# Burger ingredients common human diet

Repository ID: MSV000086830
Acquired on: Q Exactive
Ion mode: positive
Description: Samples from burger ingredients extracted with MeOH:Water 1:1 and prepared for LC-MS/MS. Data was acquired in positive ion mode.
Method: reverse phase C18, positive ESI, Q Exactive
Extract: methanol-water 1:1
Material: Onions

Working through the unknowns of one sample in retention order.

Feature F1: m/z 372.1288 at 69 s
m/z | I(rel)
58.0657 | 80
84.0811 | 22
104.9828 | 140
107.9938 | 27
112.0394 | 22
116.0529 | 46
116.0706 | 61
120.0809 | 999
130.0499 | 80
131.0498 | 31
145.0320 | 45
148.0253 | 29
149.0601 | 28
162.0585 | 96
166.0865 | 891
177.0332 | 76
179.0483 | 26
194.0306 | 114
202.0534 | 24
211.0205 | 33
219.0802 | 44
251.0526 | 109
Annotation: C16H22NO9+; most likely C16H21NO9 as [M+H]+. No structure assigned.
Peak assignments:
  58.0657: C3H8N+
  104.9828: C2HO5+
  116.0706: C5H10NO2+
  120.0809: C8H10N+
  130.0499: C5H8NO3+
  166.0865: C9H12NO2+
  194.0306: C5H8NO7+
Ranked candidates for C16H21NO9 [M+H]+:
  O=C(NC(Cc1ccccc1)C(=O)O)OC1OC(CO)C(O)C(O)C1O, p=0.14
  not listed, p=0.86

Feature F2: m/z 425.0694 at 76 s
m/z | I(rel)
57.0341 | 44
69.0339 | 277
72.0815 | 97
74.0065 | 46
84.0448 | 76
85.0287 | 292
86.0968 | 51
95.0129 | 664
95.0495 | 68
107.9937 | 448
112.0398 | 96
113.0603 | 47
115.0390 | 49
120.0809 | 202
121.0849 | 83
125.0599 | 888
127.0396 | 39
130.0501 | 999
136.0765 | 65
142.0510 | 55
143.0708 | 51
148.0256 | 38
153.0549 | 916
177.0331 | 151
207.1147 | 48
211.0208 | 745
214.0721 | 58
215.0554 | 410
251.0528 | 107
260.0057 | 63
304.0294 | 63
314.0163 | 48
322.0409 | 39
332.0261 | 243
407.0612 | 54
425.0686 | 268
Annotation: Small ions: 153.0549 C8H9O3+, 143.0708 C7H11O3+, 130.0501 C5H8NO3+, 125.0599 C7H9O2+, 120.0809 C8H10N+, 112.0398 C5H6NO2+, 95.0495 C6H7O+, 95.0129 C5H3O2+, 86.0968 C5H12N+, 85.0287 C4H5O2+, 84.0448 C4H6NO+, 69.0339 C4H5O+. Often a marker: 120.0809 (phenylalanine immonium); isomers are possible. Formula candidates: C14H21N2O9S2+ (92% of fragment height).

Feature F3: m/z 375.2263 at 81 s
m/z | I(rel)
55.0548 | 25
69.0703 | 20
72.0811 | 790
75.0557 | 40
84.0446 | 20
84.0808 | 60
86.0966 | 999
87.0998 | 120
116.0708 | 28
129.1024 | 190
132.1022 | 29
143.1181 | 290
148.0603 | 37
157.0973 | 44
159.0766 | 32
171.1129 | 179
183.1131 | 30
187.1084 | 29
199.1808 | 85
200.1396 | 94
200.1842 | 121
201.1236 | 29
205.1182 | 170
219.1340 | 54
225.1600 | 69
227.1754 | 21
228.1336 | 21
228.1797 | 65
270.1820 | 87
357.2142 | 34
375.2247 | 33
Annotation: Small ions: 171.1129 C8H15N2O2+, 143.1181 C7H15N2O+, 129.1024 C6H13N2O+, 86.0966 C5H12N+, 84.0808 C5H10N+, 72.0811 C4H10N+. Often a marker: 86.0966 (leucine or isoleucine immonium); isomers are possible.

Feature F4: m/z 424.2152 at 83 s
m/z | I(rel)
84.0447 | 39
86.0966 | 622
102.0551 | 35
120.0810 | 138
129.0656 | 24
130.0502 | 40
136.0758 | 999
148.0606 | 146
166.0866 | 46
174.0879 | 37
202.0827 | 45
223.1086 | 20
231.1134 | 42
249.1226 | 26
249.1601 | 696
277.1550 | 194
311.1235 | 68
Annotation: Small ions: 148.0606 C5H10NO4+, 136.0758 C8H10NO+, 120.0810 C8H10N+, 86.0966 C5H12N+. Often a marker: 136.0758 (tyrosine immonium); isomers are possible.

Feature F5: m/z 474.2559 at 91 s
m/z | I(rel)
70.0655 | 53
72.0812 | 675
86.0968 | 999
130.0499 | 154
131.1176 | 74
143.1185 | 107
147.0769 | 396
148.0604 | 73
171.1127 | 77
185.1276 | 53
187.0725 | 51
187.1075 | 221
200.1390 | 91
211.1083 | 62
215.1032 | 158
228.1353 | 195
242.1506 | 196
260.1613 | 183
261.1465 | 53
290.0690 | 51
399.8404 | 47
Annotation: Small ions: 171.1127 C8H15N2O2+, 148.0604 C5H10NO4+, 147.0769 C5H11N2O3+, 143.1185 C7H15N2O+, 131.1176 C6H15N2O+, 130.0499 C5H8NO3+, 86.0968 C5H12N+, 72.0812 C4H10N+, 70.0655 C4H8N+. Often a marker: 86.0968 (leucine or isoleucine immonium); isomers are possible.

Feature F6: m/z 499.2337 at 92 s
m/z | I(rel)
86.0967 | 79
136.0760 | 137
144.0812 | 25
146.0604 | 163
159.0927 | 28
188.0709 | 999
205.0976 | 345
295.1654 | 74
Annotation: Small ions: 136.0760 C8H10NO+, 86.0967 C5H12N+.

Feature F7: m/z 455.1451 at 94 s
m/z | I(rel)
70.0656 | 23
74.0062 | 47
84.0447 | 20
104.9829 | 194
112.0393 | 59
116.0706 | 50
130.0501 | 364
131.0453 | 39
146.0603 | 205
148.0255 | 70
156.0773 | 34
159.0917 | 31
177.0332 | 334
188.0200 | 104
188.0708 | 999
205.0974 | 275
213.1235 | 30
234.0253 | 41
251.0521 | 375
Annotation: Small ions: 130.0501 C5H8NO3+, 116.0706 C5H10NO2+, 112.0393 C5H6NO2+.

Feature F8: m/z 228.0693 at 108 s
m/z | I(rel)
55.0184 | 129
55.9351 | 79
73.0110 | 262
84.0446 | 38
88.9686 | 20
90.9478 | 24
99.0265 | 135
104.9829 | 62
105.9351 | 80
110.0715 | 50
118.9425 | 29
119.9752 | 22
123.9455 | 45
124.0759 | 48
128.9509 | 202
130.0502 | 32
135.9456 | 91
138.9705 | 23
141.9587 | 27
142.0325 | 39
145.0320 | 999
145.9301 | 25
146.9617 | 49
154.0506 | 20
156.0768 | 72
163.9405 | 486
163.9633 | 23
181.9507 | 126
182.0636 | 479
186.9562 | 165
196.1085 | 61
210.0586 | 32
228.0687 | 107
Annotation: Tentative composition C10H14NO3S+.
Peak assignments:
  55.0184: C3H3O+
  73.0110: C3H5S+
  99.0265: C5H7S+
  124.0759: C7H10NO+
  145.0320: C6H9O2S+ loss of C4H5NO
  182.0636: C9H12NOS+ loss of CH2O2
  228.0687: C10H14NO3S+ precursor
Ranked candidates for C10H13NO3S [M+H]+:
  C=CCSCC(NC(=O)C#CC)C(=O)O (in silico), p=0.16
  not listed, p=0.84

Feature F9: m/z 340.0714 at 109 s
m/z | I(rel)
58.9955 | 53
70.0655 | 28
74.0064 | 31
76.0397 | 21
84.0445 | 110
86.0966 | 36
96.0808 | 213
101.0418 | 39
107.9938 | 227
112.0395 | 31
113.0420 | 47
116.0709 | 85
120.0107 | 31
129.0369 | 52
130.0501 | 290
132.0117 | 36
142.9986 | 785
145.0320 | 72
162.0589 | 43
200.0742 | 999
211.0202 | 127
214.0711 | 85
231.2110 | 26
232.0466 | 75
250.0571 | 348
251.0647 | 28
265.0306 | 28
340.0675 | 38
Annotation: Small ions: 130.0501 C5H8NO3+, 116.0709 C5H10NO2+, 96.0808 C6H10N+, 84.0445 C4H6NO+.

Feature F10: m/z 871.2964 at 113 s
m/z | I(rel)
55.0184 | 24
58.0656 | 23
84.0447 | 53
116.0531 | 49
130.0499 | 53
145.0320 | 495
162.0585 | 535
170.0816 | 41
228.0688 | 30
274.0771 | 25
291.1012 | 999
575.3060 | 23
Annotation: Small ions: 130.0499 C5H8NO3+, 84.0447 C4H6NO+.

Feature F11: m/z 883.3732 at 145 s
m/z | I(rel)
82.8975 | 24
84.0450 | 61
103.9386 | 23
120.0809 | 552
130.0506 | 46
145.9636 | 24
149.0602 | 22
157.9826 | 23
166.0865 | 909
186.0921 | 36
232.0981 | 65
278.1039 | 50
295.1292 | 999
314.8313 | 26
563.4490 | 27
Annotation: Small ions: 166.0865 C9H12NO2+, 120.0809 C8H10N+, 84.0450 C4H6NO+. Often a marker: 120.0809 (phenylalanine immonium); isomers are possible.

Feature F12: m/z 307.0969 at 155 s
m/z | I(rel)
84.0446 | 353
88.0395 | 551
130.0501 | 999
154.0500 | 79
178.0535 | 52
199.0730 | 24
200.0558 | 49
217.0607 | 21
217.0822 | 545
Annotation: [M+H]+ of C11H18N2O6S; best candidate, uncertain: Glutamyl-S-(C3H5)-Cysteine sulfoxide, CC=C[S+]([O-])CC(NC(=O)CCC(N)C(=O)O)C(=O)O.
Peak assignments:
  84.0446: C4H6NO+
  88.0395: C3H6NO2+
  130.0501: C5H8NO3+
  154.0500: C7H8NO3+
  178.0535: C6H12NO3S+
  200.0558: C8H10NO5+
  217.0822: C8H13N2O5+ loss of C3H6OS
Ranked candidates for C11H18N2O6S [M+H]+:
  Glutamyl-S-(C3H5)-Cysteine sulfoxide, CC=C[S+]([O-])CC(NC(=O)CCC(N)C(=O)O)C(=O)O, p=0.60
  not listed, p=0.40

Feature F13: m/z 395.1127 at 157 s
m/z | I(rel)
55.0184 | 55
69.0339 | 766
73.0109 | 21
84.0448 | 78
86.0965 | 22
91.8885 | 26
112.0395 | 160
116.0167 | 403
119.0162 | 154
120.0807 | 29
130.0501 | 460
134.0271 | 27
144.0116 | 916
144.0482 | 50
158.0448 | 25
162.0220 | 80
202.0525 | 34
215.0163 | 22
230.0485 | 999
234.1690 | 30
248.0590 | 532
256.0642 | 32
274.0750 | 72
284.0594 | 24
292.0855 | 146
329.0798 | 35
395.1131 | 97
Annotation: Tentative composition C14H23N2O9S+.
Peak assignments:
  55.0184: C3H3O+
  69.0339: C4H5O+
  84.0448: C4H6NO+
  112.0395: C5H6NO2+
  116.0167: C4H6NOS+
  119.0162: C4H7O2S+
  130.0501: C5H8NO3+
  144.0116: C5H6NO2S+
  144.0482: C6H10NOS+
  162.0220: C5H8NO3S+
  230.0485: C9H12NO4S+
  248.0590: C9H14NO5S+
  274.0750: C11H16NO5S+
  292.0855: C11H18NO6S+
  395.1131: C14H23N2O9S+ precursor

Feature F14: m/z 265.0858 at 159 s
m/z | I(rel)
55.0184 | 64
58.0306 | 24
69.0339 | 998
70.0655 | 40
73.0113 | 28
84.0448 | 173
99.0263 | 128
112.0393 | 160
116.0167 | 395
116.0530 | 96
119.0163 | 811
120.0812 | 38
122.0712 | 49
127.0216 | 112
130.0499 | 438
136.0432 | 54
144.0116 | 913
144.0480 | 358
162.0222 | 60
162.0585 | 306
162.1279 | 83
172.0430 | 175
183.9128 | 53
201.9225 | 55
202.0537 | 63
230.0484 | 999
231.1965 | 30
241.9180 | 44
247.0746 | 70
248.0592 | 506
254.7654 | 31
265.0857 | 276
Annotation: [M+H]+ of C9H16N2O5S; probably CC(CSCC(N)C(=O)NCC(=O)O)C(=O)O or a near isomer.
Peak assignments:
  55.0184: C3H3O+
  69.0339: C4H5O+
  84.0448: C4H6NO+
  99.0263: C5H7S+
  112.0393: C5H6NO2+
  116.0167: C4H6NOS+
  116.0530: C5H10NS+
  119.0163: C4H7O2S+
  127.0216: C6H7OS+
  130.0499: C5H8NO3+
  136.0432: C4H10NO2S+
  144.0116: C5H6NO2S+
  144.0480: C6H10NOS+
  162.0222: C5H8NO3S+
  162.0585: C6H12NO2S+
  172.0430: C7H10NO2S+ loss of C2H7NO3
  202.0537: C8H12NO3S+ loss of CH5NO2
  230.0484: C9H12NO4S+ loss of H2O + NH3
  247.0746: C9H15N2O4S+ loss of H2O
  248.0592: C9H14NO5S+ loss of NH3
  265.0857: C9H17N2O5S+ precursor
Ranked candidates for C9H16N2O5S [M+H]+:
  CC(CSCC(N)C(=O)NCC(=O)O)C(=O)O, p=0.77
  not listed, p=0.23

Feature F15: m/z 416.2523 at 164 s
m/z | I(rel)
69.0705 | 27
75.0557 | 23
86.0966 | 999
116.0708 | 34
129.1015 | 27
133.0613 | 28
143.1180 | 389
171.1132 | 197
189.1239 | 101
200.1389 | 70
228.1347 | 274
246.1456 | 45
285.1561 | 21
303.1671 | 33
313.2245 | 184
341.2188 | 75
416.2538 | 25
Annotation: C18H34N5O6+; most likely C18H33N5O6 as [M+H]+. No structure assigned. A better scan would help confirm this.
Peak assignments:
  86.0966: C5H12N+
  143.1180: C7H15N2O+
  171.1132: C8H15N2O2+
  189.1239: C8H17N2O3+
  200.1389: C9H18N3O2+
  228.1347: C10H18N3O3+
  246.1456: C10H20N3O4+
  313.2245: C15H29N4O3+
  341.2188: C16H29N4O4+ loss of C2H5NO2
  416.2538: C18H34N5O6+ precursor

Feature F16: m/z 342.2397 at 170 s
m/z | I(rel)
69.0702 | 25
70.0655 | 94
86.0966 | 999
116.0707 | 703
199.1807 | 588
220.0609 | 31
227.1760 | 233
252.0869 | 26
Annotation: [M+H]+ of C17H31N3O4; a weak lead is Ile-Ile-Pro, CCC(C)C(N)C(=O)NC(C(=O)N1CCCC1C(=O)O)C(C)CC or something close to it.
Peak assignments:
  70.0655: C4H8N+
  86.0966: C5H12N+
  116.0707: C5H10NO2+
  199.1807: C11H23N2O+
  227.1760: C12H23N2O2+
Ranked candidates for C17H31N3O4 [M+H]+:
  Ile-Ile-Pro, CCC(C)C(N)C(=O)NC(C(=O)N1CCCC1C(=O)O)C(C)CC, p=0.25
  Ile-Leu-Pro, CCC(C)C(N)C(=O)NC(CC(C)C)C(=O)N1CCCC1C(=O)O, p=0.08
  Leu-Ile-Pro, CCC(C)C(NC(=O)C(N)CC(C)C)C(=O)N1CCCC1C(=O)O, p=0.05
  Leu-Leu-Pro, CC(C)CC(N)C(=O)NC(CC(C)C)C(=O)N1CCCC1C(=O)O, p=0.05
  not listed, p=0.57
